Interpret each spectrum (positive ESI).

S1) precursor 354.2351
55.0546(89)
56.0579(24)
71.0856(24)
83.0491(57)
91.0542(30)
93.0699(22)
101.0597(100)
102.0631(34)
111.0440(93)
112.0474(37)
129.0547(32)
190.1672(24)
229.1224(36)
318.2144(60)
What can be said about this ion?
Ion formula probably C20H33O5+. The selected precursor is its M+1 isotope peak. It comes off at 149 s.

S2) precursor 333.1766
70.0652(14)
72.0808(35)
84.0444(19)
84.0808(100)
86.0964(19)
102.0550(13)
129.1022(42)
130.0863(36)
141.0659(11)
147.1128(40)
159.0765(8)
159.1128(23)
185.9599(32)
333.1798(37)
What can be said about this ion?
Ion formula probably C13H25N4O6+. It comes off at 22 s.
Fragment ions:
- 333.1798 precursor
- 159.1128 C7H15N2O2+
- 159.0765 C6H11N2O3+
- 147.1128 C6H15N2O2+
- 141.0659 C6H9N2O2+
- 130.0863 C6H12NO2+
- 129.1022 C6H13N2O+
- 102.0550 C4H8NO2+
- 86.0964 C5H12N+
- 84.0808 C5H10N+
- 84.0444 C4H6NO+
- 72.0808 C4H10N+
- 70.0652 C4H8N+

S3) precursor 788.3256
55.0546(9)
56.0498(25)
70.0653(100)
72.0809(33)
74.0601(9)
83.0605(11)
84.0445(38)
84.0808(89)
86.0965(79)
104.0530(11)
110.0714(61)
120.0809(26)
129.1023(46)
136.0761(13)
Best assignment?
Fragments with one fitting formula: 136.0761 C8H10NO+, 129.1023 C6H13N2O+, 120.0809 C8H10N+, 110.0714 C5H8N3+, 86.0965 C5H12N+, 84.0808 C5H10N+, 84.0445 C4H6NO+, 83.0605 C4H7N2+, 74.0601 C3H8NO+, 72.0809 C4H10N+, 70.0653 C4H8N+, 56.0498 C3H6N+, 55.0546 C4H7+. No formula scored well. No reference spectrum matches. It comes off at 371 s.

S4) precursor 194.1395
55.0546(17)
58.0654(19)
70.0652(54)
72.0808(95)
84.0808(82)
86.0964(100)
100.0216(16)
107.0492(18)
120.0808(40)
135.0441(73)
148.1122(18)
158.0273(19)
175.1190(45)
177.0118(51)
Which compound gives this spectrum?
Fragments with one fitting formula: 120.0808 C8H10N+, 86.0964 C5H12N+, 72.0808 C4H10N+, 58.0654 C3H8N+. No formula scored well. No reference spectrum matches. It comes off at 56 s.

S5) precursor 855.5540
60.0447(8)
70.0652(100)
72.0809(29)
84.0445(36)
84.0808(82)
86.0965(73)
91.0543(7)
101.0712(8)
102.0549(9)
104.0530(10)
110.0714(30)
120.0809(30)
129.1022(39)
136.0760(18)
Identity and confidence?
Fragments with one fitting formula: 136.0760 C8H10NO+, 129.1022 C6H13N2O+, 120.0809 C8H10N+, 110.0714 C5H8N3+, 102.0549 C4H8NO2+, 101.0712 C4H9N2O+, 91.0543 C7H7+, 86.0965 C5H12N+, 84.0808 C5H10N+, 84.0445 C4H6NO+, 72.0809 C4H10N+, 70.0652 C4H8N+, 60.0447 C2H6NO+. No formula scored well. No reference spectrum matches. It comes off at 357 s.

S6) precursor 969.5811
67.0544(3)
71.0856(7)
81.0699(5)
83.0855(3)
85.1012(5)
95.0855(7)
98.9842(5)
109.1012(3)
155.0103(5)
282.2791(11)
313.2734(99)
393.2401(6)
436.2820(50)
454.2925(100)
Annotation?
Fragments with one fitting formula: 95.0855 C7H11+, 81.0699 C6H9+, 71.0856 C5H11+. No formula scored well. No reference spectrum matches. It comes off at 176 s.

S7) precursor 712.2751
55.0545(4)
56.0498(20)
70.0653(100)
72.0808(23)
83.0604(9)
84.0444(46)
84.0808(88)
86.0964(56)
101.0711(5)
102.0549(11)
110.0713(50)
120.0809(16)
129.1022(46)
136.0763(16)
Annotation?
Fragments with one fitting formula: 136.0763 C8H10NO+, 129.1022 C6H13N2O+, 120.0809 C8H10N+, 110.0713 C5H8N3+, 102.0549 C4H8NO2+, 86.0964 C5H12N+, 84.0808 C5H10N+, 84.0444 C4H6NO+, 83.0604 C4H7N2+, 72.0808 C4H10N+, 70.0653 C4H8N+, 56.0498 C3H6N+. Ranked ion formulas (unconfirmed): C28H46N3O18+ (score 0.17, explains 96%). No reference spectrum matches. It comes off at 376 s.

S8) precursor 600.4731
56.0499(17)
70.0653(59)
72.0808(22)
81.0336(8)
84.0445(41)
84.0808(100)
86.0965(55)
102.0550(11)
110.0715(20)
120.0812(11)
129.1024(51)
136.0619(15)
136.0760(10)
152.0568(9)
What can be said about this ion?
Fragments with one fitting formula: 136.0760 C8H10NO+, 136.0619 C5H6N5+, 129.1024 C6H13N2O+, 120.0812 C8H10N+, 110.0715 C5H8N3+, 102.0550 C4H8NO2+, 86.0965 C5H12N+, 84.0808 C5H10N+, 84.0445 C4H6NO+, 81.0336 C5H5O+, 72.0808 C4H10N+, 70.0653 C4H8N+, 56.0499 C3H6N+. Ranked ion formulas (unconfirmed): C36H62N3O4+ (score 0.12, explains 87%). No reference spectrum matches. It comes off at 373 s.

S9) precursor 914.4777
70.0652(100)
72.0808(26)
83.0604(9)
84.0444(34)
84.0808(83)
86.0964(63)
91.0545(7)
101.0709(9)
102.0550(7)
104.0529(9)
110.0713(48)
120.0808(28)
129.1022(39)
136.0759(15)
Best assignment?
Fragments with one fitting formula: 136.0759 C8H10NO+, 129.1022 C6H13N2O+, 120.0808 C8H10N+, 110.0713 C5H8N3+, 102.0550 C4H8NO2+, 101.0709 C4H9N2O+, 91.0545 C7H7+, 86.0964 C5H12N+, 84.0808 C5H10N+, 84.0444 C4H6NO+, 83.0604 C4H7N2+, 72.0808 C4H10N+, 70.0652 C4H8N+. No formula scored well. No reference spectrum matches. It comes off at 366 s.

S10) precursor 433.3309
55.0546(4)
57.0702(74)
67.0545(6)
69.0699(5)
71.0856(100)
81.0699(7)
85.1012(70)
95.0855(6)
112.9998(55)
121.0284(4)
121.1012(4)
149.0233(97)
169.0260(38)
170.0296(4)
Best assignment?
[M+H]+ of C27H44O4; a weak lead is CCCCCCCCCCOC(=O)c1ccccc1C(=O)OCCC(C)CC(C)(C)C or something close to it. It comes off at 230 s.
Fragment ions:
- 149.0233 C8H5O3+
- 121.1012 C9H13+
- 95.0855 C7H11+
- 85.1012 C6H13+
- 81.0699 C6H9+
- 71.0856 C5H11+
- 69.0699 C5H9+
- 67.0545 C5H7+
- 57.0702 C4H9+

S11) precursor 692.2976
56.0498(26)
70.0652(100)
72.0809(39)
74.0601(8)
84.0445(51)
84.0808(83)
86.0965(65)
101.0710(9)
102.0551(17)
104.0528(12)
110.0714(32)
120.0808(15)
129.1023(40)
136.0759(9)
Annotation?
Fragments with one fitting formula: 136.0759 C8H10NO+, 129.1023 C6H13N2O+, 120.0808 C8H10N+, 110.0714 C5H8N3+, 102.0551 C4H8NO2+, 101.0710 C4H9N2O+, 86.0965 C5H12N+, 84.0808 C5H10N+, 84.0445 C4H6NO+, 74.0601 C3H8NO+, 72.0809 C4H10N+, 70.0652 C4H8N+, 56.0498 C3H6N+. No formula scored well. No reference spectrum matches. It comes off at 360 s.

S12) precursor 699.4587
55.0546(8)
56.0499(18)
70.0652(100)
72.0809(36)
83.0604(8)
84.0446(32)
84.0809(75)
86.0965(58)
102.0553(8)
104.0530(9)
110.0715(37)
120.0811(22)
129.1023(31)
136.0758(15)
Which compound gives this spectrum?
Fragments with one fitting formula: 136.0758 C8H10NO+, 129.1023 C6H13N2O+, 120.0811 C8H10N+, 110.0715 C5H8N3+, 102.0553 C4H8NO2+, 86.0965 C5H12N+, 84.0809 C5H10N+, 84.0446 C4H6NO+, 83.0604 C4H7N2+, 72.0809 C4H10N+, 70.0652 C4H8N+, 56.0499 C3H6N+, 55.0546 C4H7+. Ranked ion formulas (unconfirmed): C40H63N2O8+ (score 0.11, explains 85%). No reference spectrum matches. It comes off at 357 s.

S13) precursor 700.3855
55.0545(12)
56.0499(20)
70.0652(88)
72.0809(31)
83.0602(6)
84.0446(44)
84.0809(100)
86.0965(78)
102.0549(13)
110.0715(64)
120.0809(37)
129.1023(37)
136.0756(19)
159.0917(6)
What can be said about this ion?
Fragments with one fitting formula: 159.0917 C10H11N2+, 136.0756 C8H10NO+, 129.1023 C6H13N2O+, 120.0809 C8H10N+, 110.0715 C5H8N3+, 102.0549 C4H8NO2+, 86.0965 C5H12N+, 84.0809 C5H10N+, 84.0446 C4H6NO+, 83.0602 C4H7N2+, 72.0809 C4H10N+, 70.0652 C4H8N+, 56.0499 C3H6N+, 55.0545 C4H7+. No formula scored well. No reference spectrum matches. It comes off at 374 s.

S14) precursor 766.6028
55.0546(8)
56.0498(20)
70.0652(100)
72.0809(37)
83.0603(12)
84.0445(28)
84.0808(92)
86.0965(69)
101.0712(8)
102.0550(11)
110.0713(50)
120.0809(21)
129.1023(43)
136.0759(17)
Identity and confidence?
Fragments with one fitting formula: 136.0759 C8H10NO+, 129.1023 C6H13N2O+, 120.0809 C8H10N+, 110.0713 C5H8N3+, 102.0550 C4H8NO2+, 101.0712 C4H9N2O+, 86.0965 C5H12N+, 84.0808 C5H10N+, 84.0445 C4H6NO+, 83.0603 C4H7N2+, 72.0809 C4H10N+, 70.0652 C4H8N+, 56.0498 C3H6N+, 55.0546 C4H7+. No formula scored well. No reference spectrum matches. It comes off at 370 s.

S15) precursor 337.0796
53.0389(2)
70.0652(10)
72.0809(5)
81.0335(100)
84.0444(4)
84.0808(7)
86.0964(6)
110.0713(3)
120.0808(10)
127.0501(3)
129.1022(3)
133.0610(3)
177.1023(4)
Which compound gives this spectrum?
Tentatively COP(=O)(O)OC1CC(n2cc(C)c(=O)[nH]c2=O)OC1CO (C11H17N2O8P, [M+H]+). It comes off at 44 s.
Fragment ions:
- 120.0808 C8H10N+
- 86.0964 C5H12N+
- 84.0808 C5H10N+
- 84.0444 C4H6NO+
- 81.0335 C5H5O+
- 72.0809 C4H10N+
- 70.0652 C4H8N+
Candidates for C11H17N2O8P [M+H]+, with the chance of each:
- COP(=O)(O)OC1CC(n2cc(C)c(=O)[nH]c2=O)OC1CO 0.51
- Cc1cn(C2CC(O)C(C)(OCP(=O)(O)O)O2)c(=O)[nH]c1=O 0.06
- COP(=O)(O)OCC1OC(n2cc(C)c(=O)[nH]c2=O)CC1O 0.05
- something else 0.38

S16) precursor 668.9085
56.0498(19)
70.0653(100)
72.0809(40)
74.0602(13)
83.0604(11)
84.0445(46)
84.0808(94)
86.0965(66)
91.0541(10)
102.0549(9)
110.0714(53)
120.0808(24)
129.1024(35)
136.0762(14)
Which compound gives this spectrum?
Fragments with one fitting formula: 136.0762 C8H10NO+, 129.1024 C6H13N2O+, 120.0808 C8H10N+, 110.0714 C5H8N3+, 102.0549 C4H8NO2+, 91.0541 C7H7+, 86.0965 C5H12N+, 84.0808 C5H10N+, 84.0445 C4H6NO+, 83.0604 C4H7N2+, 74.0602 C3H8NO+, 72.0809 C4H10N+, 70.0653 C4H8N+, 56.0498 C3H6N+. No formula scored well. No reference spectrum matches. It comes off at 363 s.

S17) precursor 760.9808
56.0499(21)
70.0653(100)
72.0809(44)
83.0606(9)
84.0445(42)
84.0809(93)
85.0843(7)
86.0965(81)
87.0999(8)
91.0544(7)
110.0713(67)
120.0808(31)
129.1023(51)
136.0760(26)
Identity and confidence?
Fragments with one fitting formula: 136.0760 C8H10NO+, 129.1023 C6H13N2O+, 120.0808 C8H10N+, 110.0713 C5H8N3+, 91.0544 C7H7+, 86.0965 C5H12N+, 84.0809 C5H10N+, 84.0445 C4H6NO+, 83.0606 C4H7N2+, 72.0809 C4H10N+, 70.0653 C4H8N+, 56.0499 C3H6N+. No formula scored well. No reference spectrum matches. It comes off at 377 s.

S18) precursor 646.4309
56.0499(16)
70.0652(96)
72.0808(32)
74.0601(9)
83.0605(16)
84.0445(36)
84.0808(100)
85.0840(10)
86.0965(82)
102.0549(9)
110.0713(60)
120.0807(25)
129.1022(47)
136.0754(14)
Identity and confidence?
Fragments with one fitting formula: 136.0754 C8H10NO+, 129.1022 C6H13N2O+, 120.0807 C8H10N+, 110.0713 C5H8N3+, 102.0549 C4H8NO2+, 86.0965 C5H12N+, 84.0808 C5H10N+, 84.0445 C4H6NO+, 83.0605 C4H7N2+, 74.0601 C3H8NO+, 72.0808 C4H10N+, 70.0652 C4H8N+, 56.0499 C3H6N+. No formula scored well. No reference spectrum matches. It comes off at 365 s.

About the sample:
Source: Mus musculus
Acquired on: Q Exactive
Study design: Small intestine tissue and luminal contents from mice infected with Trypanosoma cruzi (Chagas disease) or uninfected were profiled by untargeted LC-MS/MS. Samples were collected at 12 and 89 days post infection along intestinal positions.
Sample metadata: method: C8 reverse phase, positive mode, Q Exactive ddMS2; setting: jejunum; distance from anus: 25 cm; treatment: uninfected control; material: small intestine tissue; health: healthy; time: 89 days post infection
Study: Mice GIMap Small-Intestine Positive
